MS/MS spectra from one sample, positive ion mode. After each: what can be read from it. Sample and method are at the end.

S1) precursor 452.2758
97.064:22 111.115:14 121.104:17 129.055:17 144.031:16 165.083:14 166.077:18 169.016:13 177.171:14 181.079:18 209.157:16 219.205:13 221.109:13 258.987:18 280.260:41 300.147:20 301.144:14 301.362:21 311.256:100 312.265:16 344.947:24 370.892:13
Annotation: Precursor loses C2H8NO4P to 311.256. A weak lead: LPE 16:1, C21H42NO7P, [M+H]+. (p = 0.65). It comes off at 6.1 min.

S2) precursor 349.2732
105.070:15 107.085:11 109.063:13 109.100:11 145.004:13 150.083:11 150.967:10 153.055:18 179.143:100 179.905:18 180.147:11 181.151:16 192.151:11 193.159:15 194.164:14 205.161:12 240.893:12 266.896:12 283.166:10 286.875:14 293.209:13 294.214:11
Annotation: Precursor loses C4H8 to 293.209. Best ion formula, uncertain: C22H37O3+. (p = 0.63). It comes off at 7.0 min.
Chance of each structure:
  tetradecyl 4-methoxybenzoate, CCCCCCCCCCCCCCOC(=O)c1ccc(OC)cc1 as [M+H]+ (0.06)
  12,15-Epoxy-13,14-dimethyleicosa-10,12,14-trienoic acid, CCCCCc1oc(C=CCCCCCCCCC(=O)O)c(C)c1C as [M+H]+ (0.06)
  Amphidinin A, C=C(C)CC=CC1OC(C)(CC(=C)C(C)CC(O)CC(O)CO)CC1C as [M+H-H2O]+ (0.03)
  something else (0.85)

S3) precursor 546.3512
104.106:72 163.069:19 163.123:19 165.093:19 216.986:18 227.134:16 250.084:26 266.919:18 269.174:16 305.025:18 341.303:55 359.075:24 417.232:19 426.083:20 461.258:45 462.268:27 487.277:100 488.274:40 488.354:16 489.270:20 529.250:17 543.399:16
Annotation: Precursor loses C3H9N to 487.277. A weak lead: LPC 18:0 or its isomer PC O-18:0, C26H54NO7P, [M+Na]+. (p = 0.55). It comes off at 6.8 min.

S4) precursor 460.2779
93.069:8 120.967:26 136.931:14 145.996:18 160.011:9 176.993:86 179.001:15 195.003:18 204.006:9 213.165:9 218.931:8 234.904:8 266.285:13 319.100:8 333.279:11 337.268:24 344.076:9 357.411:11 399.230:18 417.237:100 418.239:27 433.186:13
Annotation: Assigned ions: 417.237 C19H39NaO6P+, 399.230 C19H37NaO5P+, 337.268 C19H38NaO3+, 266.285 C18H36N+, 213.165 C16H21+, 120.967 C2H2O4P+. Probably LPE O-16:1, C21H44NO6P, as [M+Na]+. (p = 0.75). It comes off at 6.4 min.

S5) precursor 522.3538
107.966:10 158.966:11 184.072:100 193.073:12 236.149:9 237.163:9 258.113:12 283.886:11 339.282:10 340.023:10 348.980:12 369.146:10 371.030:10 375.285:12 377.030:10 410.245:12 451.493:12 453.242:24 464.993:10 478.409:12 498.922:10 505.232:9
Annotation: Best ion formula, uncertain: C26H53NO7P+. It comes off at 6.3 min.

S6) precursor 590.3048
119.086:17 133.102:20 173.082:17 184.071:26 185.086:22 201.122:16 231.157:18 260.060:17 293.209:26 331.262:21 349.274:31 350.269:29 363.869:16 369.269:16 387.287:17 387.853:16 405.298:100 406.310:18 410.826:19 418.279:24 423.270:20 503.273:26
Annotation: Probably PS 22:3, C28H48NO10P, as [M+H]+. This scan alone may not settle the call. (p = 0.79). It comes off at 5.5 min.

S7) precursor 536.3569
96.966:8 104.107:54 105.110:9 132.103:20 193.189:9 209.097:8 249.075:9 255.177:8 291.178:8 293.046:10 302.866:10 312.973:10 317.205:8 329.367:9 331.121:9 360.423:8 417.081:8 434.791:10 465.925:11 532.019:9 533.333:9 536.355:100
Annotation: Best ion formula, uncertain: C30H50NO7+. This scan alone may not settle the call. It comes off at 5.9 min.

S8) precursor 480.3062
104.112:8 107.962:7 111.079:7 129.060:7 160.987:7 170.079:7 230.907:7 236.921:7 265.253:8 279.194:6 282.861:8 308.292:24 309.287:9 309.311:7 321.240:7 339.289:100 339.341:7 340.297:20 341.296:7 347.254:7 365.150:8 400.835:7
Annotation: Precursor loses C2H8NO4P to 339.289. Probably LPE 18:1, C23H46NO7P, as [M+H]+. (p = 0.75). It comes off at 6.6 min.

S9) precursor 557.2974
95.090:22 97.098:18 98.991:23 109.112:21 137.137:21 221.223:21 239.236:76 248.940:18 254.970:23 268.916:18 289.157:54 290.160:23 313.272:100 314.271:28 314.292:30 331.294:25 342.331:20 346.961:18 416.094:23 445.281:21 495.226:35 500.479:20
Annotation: Ion formula C25H49O11S+; adduct and structure open. This scan alone may not settle the call. It comes off at 6.4 min.

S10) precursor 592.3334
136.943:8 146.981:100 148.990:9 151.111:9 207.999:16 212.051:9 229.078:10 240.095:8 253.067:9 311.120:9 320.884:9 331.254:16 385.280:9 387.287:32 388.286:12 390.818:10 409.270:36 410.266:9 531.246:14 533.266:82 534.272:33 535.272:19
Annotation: A weak lead: LPC 22:5, C30H52NO7P, [M+Na]+. This scan alone may not settle the call. (p = 0.62). It comes off at 6.1 min.

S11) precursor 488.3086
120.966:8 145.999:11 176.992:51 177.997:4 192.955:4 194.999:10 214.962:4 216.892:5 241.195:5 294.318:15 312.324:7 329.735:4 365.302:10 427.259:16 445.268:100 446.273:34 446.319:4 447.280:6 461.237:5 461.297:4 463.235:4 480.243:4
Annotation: Fragment formulas: 445.268 C21H43NaO6P+, 176.992 C3H7NaO5P+. A weak lead: LPE O-18:1, C23H48NO6P, [M+Na]+. (p = 0.68). It comes off at 6.9 min.

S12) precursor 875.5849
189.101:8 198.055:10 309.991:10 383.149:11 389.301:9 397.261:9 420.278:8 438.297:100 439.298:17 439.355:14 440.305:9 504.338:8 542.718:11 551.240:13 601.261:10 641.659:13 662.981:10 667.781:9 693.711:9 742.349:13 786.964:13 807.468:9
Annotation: Best ion formula, uncertain: C42H89N2O12P2+. Another ion of the same compound would help confirm this. (p = 0.56). It comes off at 6.4 min.

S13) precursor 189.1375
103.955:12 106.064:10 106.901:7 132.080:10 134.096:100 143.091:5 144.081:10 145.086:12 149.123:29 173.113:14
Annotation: Best ion formula, uncertain: C12H17N2+. This scan alone may not settle the call. (p = 0.81). It comes off at 8.7 min.

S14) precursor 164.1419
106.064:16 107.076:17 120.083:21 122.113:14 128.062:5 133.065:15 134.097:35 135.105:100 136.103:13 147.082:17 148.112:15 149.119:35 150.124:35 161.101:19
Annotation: Ion C11H18N+, likely [M+H]+ of C11H17N; structure open. (p = 0.90). It comes off at 7.7 min.
Chance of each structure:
  N-ethyl-N,2,6-trimethylaniline, CCN(C)c1c(C)cccc1C as [M+H]+ (0.06)
  ethyl-dimethyl-(3-methylphenyl)azanium, CC[N+](C)(C)c1cccc(C)c1 as [M]+ (0.04)
  something else (0.90)

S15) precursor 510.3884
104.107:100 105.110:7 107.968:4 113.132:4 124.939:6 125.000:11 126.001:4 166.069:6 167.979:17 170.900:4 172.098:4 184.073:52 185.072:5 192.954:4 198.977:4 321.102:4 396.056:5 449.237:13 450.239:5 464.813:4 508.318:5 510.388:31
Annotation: Fragment formulas: 184.073 C5H15NO4P+, 172.098 C8H14NO3+, 125.000 C2H6O4P+, 104.107 C5H14NO+. Ion C26H57NO6P+, likely [M+H]+ of C26H56NO6P; structure open. Likely class: Glycerophospholipids. (p = 0.82). It comes off at 6.9 min.

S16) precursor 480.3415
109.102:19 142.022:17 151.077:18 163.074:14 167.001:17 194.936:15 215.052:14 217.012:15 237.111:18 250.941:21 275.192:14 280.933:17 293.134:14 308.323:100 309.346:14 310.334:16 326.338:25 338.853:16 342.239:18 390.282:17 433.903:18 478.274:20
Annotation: Best ion formula, uncertain: C24H51NO6P+. This scan alone may not settle the call. It comes off at 7.2 min.

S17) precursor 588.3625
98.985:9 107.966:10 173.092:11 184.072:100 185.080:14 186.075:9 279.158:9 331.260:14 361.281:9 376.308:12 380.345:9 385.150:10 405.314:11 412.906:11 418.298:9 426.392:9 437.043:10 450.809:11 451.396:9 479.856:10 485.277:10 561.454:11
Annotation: A weak lead: PC 22:3, C30H54NO8P, [M+H]+. This scan alone may not settle the call. (p = 0.66). It comes off at 5.5 min.

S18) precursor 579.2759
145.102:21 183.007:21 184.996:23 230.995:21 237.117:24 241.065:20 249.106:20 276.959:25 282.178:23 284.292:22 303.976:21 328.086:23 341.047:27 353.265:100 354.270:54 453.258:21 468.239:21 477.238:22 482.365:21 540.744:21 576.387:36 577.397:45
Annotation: Best ion formula, uncertain: C28H45NaO9P+. Another ion of the same compound would help confirm this. (p = 0.71). It comes off at 6.3 min.

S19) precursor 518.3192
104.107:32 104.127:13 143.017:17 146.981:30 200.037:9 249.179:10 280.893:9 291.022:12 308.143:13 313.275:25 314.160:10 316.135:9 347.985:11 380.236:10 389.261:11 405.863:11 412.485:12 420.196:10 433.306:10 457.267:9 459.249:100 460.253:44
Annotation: A weak lead: LPC 16:0, C24H50NO7P, [M+Na]+. (p = 0.65). It comes off at 6.2 min.

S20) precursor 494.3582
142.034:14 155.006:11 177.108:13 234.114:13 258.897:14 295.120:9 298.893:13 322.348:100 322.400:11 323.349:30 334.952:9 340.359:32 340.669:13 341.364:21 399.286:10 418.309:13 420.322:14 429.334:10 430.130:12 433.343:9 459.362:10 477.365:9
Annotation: Probably LPE O-20:1, C25H52NO6P, as [M+H]+. (p = 0.75). It comes off at 7.6 min.

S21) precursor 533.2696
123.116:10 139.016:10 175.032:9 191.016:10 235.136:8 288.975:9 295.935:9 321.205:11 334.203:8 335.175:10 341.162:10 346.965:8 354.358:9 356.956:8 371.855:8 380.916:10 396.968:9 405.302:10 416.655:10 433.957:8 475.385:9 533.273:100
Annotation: Best ion formula, uncertain: C27H42NaO9+. Another ion of the same compound would help confirm this. It comes off at 5.8 min.

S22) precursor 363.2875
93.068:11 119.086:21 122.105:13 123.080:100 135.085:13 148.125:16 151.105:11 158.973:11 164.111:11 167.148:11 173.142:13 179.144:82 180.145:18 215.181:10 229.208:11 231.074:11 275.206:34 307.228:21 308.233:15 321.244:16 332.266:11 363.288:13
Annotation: Best ion formula, uncertain: C23H39O3+. This scan alone may not settle the call. (p = 0.68). It comes off at 8.1 min.

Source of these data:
Sample origin: Acropora yongei
Instrument: maXis
Study design: Acropora yongei corals were examined for changes in platelet-activating factor (PAF) and related lipids under tissue growth, shading versus higher UV light, and competitive interactions.
Extract: 70% methanol
Method: C18 UPLC, positive ESI, maXis Q-TOF
Material: coral tissue extract
Title: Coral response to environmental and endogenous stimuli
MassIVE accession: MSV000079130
